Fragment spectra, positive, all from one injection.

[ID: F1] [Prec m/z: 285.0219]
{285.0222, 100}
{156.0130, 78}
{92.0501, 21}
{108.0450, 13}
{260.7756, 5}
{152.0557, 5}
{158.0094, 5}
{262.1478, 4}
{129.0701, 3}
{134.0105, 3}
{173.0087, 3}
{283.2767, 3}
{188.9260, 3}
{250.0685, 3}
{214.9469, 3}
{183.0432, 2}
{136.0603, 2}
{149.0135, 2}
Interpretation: Tentatively Sulfachloropyridazine, Nc1ccc(S(=O)(=O)Nc2ccc(Cl)nn2)cc1 (C10H9ClN4O2S, [M+H]+). Retention time: 2.1 min.

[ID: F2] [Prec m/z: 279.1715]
{120.0809, 100} <C8H10N+>
{279.1726, 42} <C15H23N2O3+ (precursor)>
{86.0955, 29} <C5H12N+>
{121.0857, 19}
{148.9585, 8}
{258.0776, 7}
{157.0669, 7}
{195.1005, 7} <C11H15O3+ loss of C4H8N2>
{252.1693, 6}
{120.0404, 6}
{181.0484, 6}
{166.0912, 6}
{174.1350, 6}
{246.2040, 6}
{103.0378, 5} <C4H7O3+>
{131.0528, 5}
{239.0519, 5}
{154.1277, 5}
Interpretation: Ion C15H23N2O3+, likely [M+H]+ of C15H22N2O3; structure open. A better scan would help confirm this. Retention time: 1.9 min.

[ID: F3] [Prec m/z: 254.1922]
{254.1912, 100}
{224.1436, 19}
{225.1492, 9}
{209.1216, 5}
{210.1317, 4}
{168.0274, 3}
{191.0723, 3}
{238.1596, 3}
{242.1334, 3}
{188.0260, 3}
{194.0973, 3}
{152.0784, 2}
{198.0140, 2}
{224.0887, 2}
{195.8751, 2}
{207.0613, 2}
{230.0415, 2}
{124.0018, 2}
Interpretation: Best ion formula, uncertain: C18H24N+. A better scan would help confirm this. Retention time: 2.5 min.

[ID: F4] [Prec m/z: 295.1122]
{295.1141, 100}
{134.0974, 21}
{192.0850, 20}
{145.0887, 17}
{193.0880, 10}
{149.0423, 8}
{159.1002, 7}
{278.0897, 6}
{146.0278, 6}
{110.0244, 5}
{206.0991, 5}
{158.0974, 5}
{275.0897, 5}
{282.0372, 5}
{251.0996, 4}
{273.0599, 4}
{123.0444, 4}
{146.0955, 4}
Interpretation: Ranked ion formulas (unconfirmed): C14H19N2O3S+ (score 0.58, explains 66%). Top candidate: [M+H]+ of C14H18N2O3S. Under C14H19N2O3S+: fragment formulas: 206.0991 C12H16NS+, 192.0850 C11H14NS+, 158.0974 C11H12N+, 149.0423 C9H9S+, 146.0955 C10H12N+, 146.0278 C5H8NO2S+, 134.0974 C9H12N+, 123.0444 C7H7O2+, 110.0244 C5H4NO2+. Retention time: 2.5 min.

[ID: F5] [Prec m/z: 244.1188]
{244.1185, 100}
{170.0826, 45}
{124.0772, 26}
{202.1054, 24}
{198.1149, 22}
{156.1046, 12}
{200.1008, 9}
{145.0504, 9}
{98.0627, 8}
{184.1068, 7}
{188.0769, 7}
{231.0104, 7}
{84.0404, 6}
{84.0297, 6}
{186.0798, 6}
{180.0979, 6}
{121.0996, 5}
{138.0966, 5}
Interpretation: Best ion formula, uncertain: C11H18NO5+. A better scan would help confirm this. Retention time: 2.0 min.

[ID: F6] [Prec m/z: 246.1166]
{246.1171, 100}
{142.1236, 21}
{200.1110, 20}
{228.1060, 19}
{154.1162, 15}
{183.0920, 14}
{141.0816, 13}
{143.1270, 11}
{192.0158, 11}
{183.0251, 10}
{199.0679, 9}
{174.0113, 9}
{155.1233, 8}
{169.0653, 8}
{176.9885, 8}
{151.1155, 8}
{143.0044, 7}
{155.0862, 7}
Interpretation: Best ion formula, uncertain: C11H20NO3S+. Retention time: 2.4 min.

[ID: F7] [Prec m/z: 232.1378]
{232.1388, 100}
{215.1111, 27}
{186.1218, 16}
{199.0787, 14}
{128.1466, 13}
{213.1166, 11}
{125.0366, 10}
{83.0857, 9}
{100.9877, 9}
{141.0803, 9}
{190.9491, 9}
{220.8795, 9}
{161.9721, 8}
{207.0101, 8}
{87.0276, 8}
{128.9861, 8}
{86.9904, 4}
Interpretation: Losses from the precursor: NH3 to 215.1111. By mass alone: 83.0857 C6H11+. Retention time: 2.5 min.

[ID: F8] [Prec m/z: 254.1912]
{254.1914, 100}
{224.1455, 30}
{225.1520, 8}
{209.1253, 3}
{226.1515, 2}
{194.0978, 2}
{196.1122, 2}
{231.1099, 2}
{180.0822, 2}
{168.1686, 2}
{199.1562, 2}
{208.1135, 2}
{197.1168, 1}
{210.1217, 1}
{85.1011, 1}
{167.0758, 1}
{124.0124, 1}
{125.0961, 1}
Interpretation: Best ion formula, uncertain: C18H24N+. A better scan would help confirm this. Retention time: 2.5 min.

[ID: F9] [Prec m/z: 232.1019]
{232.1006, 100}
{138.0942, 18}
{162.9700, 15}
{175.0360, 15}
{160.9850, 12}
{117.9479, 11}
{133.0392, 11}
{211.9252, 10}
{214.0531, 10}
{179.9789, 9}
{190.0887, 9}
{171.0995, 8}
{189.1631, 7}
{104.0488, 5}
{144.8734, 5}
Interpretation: Best ion formula, uncertain: C10H18NO3S+. A better scan would help confirm this. Retention time: 2.3 min.

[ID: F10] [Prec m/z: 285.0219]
{156.0119, 100} <C6H6NO2S+>
{285.0220, 97} <C10H10ClN4O2S+ (precursor)>
{108.0447, 14} <C6H6NO+>
{92.0493, 10} <C6H6N+>
{157.0159, 6}
{130.0167, 4} <C4H5ClN3+>
{158.0084, 2}
Interpretation: Tentatively Sulfachloropyridazine, Nc1ccc(S(=O)(=O)Nc2ccc(Cl)nn2)cc1 (C10H9ClN4O2S, [M+H]+). Class: Benzene and substituted derivatives. Retention time: 2.0 min.
Ranked candidates for C10H9ClN4O2S [M+H]+: Sulfachloropyridazine, Nc1ccc(S(=O)(=O)Nc2ccc(Cl)nn2)cc1, p=0.59; Sulfaclozine, Nc1ccc(S(=O)(=O)Nc2cncc(Cl)n2)cc1, p=0.04; something else, p=0.37

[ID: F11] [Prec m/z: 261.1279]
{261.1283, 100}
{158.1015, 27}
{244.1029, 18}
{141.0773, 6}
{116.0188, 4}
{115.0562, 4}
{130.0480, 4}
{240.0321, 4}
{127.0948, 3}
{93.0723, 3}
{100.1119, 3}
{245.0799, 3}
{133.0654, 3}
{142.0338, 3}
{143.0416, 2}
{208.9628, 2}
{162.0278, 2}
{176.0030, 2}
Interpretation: Best ion formula, uncertain: C11H21N2O3S+. A better scan would help confirm this. Retention time: 2.2 min.

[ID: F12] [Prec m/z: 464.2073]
{308.0914, 100} <C10H18N3O6S+>
{139.1129, 40} <C9H15O+>
{162.0248, 30} <C8H6N2S+•>
{446.1993, 22}
{179.0502, 16} <C13H7O+>
{233.0595, 14}
{129.1079, 11}
{309.0895, 9}
{177.0331, 8}
{142.0317, 8} <C6H8NOS+>
{195.0811, 7}
{187.1080, 7} <C8H15N2O3+>
{161.0742, 6} <C6H13N2OS+>
{376.7101, 5}
{140.1163, 5}
{376.2141, 5} <C18H34NO5S+ loss of CN2O3>
{83.0578, 5}
{429.8185, 5}
Interpretation: [M+H]+ of C19H33N3O8S; probably 4-hydroxynonenal glutathione, CCCCCC(O)C(CC=O)SCC(NC(=O)CCC(N)C(=O)O)C(=O)NCC(=O)O or a near isomer. Class: Carboxylic acids and derivatives. Retention time: 2.0 min.
Ranked candidates for C19H33N3O8S [M+H]+: GSHNA, CCCCCC1OC(O)CC1SCC(NC(=O)CCC(N)C(=O)O)C(=O)NCC(=O)O, p=0.30; 4-hydroxynonenal glutathione, CCCCCC(O)C(CC=O)SCC(NC(=O)CCC(N)C(=O)O)C(=O)NCC(=O)O, p=0.24; something else, p=0.46

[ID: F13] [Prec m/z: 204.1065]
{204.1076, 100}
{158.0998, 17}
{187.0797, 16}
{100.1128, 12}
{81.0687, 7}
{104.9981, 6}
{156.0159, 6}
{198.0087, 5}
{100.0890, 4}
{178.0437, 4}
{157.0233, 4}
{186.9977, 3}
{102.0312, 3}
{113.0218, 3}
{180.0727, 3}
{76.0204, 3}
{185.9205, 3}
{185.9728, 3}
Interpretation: Ranked ion formulas (unconfirmed): C9H18NO2S+ (score 0.72, explains 44%). Top candidate: [M+H]+ of C9H17NO2S. Under C9H18NO2S+: assigned ions: 187.0797 C9H15O2S+, 158.0998 C8H16NS+, 100.1128 C6H14N+, 76.0204 C2H6NS+. Losses from the precursor: NH3 to 187.0797, CH2O2 to 158.0998. Retention time: 2.0 min.

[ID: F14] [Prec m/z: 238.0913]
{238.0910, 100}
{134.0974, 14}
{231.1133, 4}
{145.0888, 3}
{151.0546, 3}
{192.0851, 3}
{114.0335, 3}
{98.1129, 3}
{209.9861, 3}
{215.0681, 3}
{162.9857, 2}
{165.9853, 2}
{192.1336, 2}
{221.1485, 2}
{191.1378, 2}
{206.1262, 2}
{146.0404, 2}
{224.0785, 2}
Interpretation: Ranked ion formulas (unconfirmed): C12H16NO2S+ (score 0.37, explains 41%). Losses from the precursor: CH2O2 to 192.0851. By mass alone: 134.0974 C9H12N+. Retention time: 2.2 min.

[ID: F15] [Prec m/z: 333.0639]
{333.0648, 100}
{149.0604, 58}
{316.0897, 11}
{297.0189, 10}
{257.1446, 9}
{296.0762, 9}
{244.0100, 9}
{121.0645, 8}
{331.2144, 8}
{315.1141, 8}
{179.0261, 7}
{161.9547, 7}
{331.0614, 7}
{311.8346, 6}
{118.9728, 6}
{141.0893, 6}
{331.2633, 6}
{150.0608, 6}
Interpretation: The ion is C12H14N4NaO4S+. This ion alone may not settle the call. Retention time: 2.4 min.

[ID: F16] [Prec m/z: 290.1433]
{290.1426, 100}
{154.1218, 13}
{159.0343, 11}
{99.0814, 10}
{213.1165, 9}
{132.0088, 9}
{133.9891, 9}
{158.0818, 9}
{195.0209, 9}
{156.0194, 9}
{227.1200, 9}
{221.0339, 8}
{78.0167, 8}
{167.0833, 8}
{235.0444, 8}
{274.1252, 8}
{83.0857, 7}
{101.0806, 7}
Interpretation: Best ion formula, uncertain: C13H24NO4S+. A better scan would help confirm this. Retention time: 2.2 min.

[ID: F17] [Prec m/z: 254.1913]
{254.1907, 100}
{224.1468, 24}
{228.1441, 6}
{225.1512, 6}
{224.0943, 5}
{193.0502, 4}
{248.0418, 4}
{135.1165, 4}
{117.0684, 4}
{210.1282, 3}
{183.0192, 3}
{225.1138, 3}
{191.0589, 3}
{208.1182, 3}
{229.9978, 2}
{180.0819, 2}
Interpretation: The ion is C18H24N+. A better scan would help confirm this. Retention time: 2.5 min.

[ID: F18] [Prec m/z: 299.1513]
{135.0820, 100}
{129.0540, 46} <C6H9O3+>
{107.0856, 25} <C8H11+>
{147.0644, 23} <C6H11O4+>
{165.0756, 20} <C6H13O5+>
{85.0288, 14} <C4H5O2+>
{87.0431, 14} <C4H7O2+>
{119.0853, 9} <C9H11+>
{103.0400, 9} <C4H7O3+>
{83.0508, 8}
{286.9181, 7}
{108.0914, 6}
{166.0790, 6}
{133.0662, 6}
{162.0221, 6}
{93.0341, 6} <C6H5O+>
{183.0106, 6}
{236.1562, 5}
Interpretation: Ion C15H23O6+, likely [M+H]+ of C15H22O6; structure open. Retention time: 2.1 min.
Ranked candidates for C15H22O6 [M+H]+: Cc1ccc(C2OCC(O)C(C(O)C(O)CO)O2)cc1C, p=0.16; Cc1ccc(C2OC(CO)C(O)C(C(O)CO)O2)cc1C, p=0.08; Cc1ccc(C2OCC(O)C(C(O)C(O)CO)O2)c(C)c1, p=0.06; something else, p=0.70

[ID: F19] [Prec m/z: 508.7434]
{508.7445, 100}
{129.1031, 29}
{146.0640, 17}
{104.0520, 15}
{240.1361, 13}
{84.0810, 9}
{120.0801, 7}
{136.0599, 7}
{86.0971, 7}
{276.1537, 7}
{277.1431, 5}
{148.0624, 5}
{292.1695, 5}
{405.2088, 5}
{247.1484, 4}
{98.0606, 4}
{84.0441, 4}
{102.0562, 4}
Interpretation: By mass alone: 129.1031 C6H13N2O+, 98.0606 C5H8NO+, 86.0971 C5H12N+, 84.0810 C5H10N+, 84.0441 C4H6NO+. Retention time: 1.8 min.

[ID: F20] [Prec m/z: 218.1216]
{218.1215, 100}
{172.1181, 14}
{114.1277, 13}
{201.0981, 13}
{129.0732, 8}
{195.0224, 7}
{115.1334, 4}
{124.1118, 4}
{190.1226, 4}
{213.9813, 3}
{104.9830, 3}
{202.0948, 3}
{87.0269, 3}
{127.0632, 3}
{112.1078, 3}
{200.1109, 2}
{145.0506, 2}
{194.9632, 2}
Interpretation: Ion C10H20NO2S+, likely [M+H]+ of C10H19NO2S; structure open. Retention time: 2.2 min.

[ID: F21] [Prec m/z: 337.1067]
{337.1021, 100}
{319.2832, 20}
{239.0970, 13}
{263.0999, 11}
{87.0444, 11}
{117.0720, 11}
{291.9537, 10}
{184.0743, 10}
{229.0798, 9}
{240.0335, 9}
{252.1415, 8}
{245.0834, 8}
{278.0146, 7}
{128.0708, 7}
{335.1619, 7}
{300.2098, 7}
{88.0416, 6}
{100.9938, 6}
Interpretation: By mass alone: 87.0444 C4H7O2+. Retention time: 2.5 min.

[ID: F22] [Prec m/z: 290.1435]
{290.1445, 100} <C13H24NO4S+ (precursor)>
{154.1228, 12} <C9H16NO+>
{258.1175, 9} <C12H20NO3S+ loss of CH4O>
{273.1162, 7} <C13H21O4S+ loss of NH3>
{212.1105, 6} <C11H18NOS+ loss of C2H6O3>
{135.0832, 5} <C6H15OS+>
{132.0119, 4} <C4H6NO2S+>
{186.1505, 4}
{169.0724, 3} <C8H11NO3+•>
{151.0606, 3}
{230.1228, 3}
{244.1380, 3} <C12H22NO2S+ loss of CH2O2>
{274.1186, 2}
{173.1176, 2} <C9H17O3+>
{137.0961, 2} <C9H13O+>
{86.0057, 2} <C3H4NS+>
{85.0108, 2} <C4H5S+>
{119.0855, 1} <C9H11+>
Interpretation: Ion C13H24NO4S+, likely [M+H]+ of C13H23NO4S; structure open. Class: Carboxylic acids and derivatives. Retention time: 2.2 min.
Ranked candidates for C13H23NO4S [M+H]+: COC(=O)CCCCCCCC1NC(C(=O)O)CS1 (in silico), p=0.21; something else, p=0.79

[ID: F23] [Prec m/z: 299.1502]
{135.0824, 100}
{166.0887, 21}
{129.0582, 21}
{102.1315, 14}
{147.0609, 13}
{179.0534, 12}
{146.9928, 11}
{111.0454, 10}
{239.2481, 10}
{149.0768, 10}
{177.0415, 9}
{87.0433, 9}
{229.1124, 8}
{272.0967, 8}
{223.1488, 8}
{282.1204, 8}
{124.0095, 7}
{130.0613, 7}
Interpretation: The ion is C15H23O6+. A better scan would help confirm this. Some main peaks are unassigned, so the spectrum may be mixed. Retention time: 2.1 min.

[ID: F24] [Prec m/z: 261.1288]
{261.1269, 100} <C11H21N2O3S+ (precursor)>
{158.0999, 30} <C8H16NS+>
{244.0998, 28} <C11H18NO3S+ loss of NH3>
{100.1115, 14} <C6H14N+>
{130.0494, 7} <C5H8NO3+>
{116.0171, 5} <C4H6NOS+>
{141.0720, 5}
{116.0506, 5} <C8H6N+>
{132.0132, 5}
{159.1046, 4}
{244.0331, 4}
{112.0392, 4} <C5H6NO2+>
{158.1453, 4}
{99.0176, 4}
{163.0250, 4}
{81.0691, 4} <C6H9+>
{144.0132, 4}
{149.0197, 4}
Interpretation: Tentatively 2-[(2-pentyl-1,3-thiazolidine-4-carbonyl)amino]acetic acid, CCCCCC1NC(C(=O)NCC(=O)O)CS1 or a related isomer (C11H20N2O3S, [M+H]+). Retention time: 2.2 min.
Ranked candidates for C11H20N2O3S [M+H]+: 2-[(2-pentyl-1,3-thiazolidine-4-carbonyl)amino]acetic acid, CCCCCC1NC(C(=O)NCC(=O)O)CS1, p=0.32; something else, p=0.68

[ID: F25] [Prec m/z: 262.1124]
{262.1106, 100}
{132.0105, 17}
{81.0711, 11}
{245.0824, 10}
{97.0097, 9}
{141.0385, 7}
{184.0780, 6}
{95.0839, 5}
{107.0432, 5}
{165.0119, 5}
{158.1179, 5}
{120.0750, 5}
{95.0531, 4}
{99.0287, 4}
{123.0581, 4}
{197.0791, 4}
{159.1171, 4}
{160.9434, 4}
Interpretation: By mass alone: 159.1171 C12H15+. Retention time: 1.8 min.

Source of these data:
Organism: Mus musculus
Acquired on: Bruker impact HD (Q-TOF)
Preparation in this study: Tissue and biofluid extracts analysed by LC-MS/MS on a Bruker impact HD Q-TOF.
Treatment: poly(I:C) (maternal immune stimulation)
Time: embryonic day 17.5
Material: maternal brain
Project: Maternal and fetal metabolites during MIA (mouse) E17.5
